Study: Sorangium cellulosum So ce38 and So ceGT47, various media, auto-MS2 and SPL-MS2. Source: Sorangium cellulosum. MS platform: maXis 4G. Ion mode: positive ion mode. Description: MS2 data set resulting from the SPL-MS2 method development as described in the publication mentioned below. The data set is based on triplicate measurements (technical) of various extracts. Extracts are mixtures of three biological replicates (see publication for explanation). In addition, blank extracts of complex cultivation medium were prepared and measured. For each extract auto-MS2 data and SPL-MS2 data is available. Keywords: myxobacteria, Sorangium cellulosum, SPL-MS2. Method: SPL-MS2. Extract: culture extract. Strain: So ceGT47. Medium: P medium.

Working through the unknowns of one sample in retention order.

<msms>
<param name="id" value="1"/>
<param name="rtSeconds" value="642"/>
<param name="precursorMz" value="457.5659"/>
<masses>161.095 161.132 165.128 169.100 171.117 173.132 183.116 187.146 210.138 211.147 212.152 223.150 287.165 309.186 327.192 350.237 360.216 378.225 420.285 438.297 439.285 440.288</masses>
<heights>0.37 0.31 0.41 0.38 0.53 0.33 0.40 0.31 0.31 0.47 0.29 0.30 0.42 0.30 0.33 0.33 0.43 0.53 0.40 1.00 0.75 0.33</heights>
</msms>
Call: Small ions: 171.117 C13H15+, 161.132 C12H17+.

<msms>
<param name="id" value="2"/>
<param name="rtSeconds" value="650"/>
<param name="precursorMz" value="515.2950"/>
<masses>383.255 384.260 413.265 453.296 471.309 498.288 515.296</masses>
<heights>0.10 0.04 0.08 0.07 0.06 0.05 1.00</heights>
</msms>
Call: Tentative composition C28H44NaO7+.
Annotated peaks: 383.255 C23H36NaO3+; 413.265 C24H38NaO4+; 453.296 C27H42NaO4+ (CH2O3 lost); 471.309 C27H44NaO5+ (CO2 lost); 515.296 precursor

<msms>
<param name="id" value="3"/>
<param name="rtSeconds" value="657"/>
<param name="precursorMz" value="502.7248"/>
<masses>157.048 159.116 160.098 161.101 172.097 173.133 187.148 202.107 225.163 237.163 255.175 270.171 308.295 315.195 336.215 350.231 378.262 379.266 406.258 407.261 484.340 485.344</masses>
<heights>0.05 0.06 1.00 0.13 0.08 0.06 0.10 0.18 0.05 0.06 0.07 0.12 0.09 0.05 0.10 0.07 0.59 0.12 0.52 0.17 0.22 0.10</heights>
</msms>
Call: Small ions: 173.133 C13H17+, 160.098 C7H14NO3+, 159.116 C12H15+.

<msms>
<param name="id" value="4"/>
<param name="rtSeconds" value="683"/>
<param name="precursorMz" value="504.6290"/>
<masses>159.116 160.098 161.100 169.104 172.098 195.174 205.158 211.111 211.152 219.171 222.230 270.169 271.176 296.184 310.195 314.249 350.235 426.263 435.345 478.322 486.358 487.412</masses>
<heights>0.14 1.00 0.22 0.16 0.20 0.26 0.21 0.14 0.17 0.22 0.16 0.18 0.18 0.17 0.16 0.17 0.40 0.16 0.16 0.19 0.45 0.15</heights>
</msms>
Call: Small ions: 160.098 C7H14NO3+, 159.116 C12H15+.
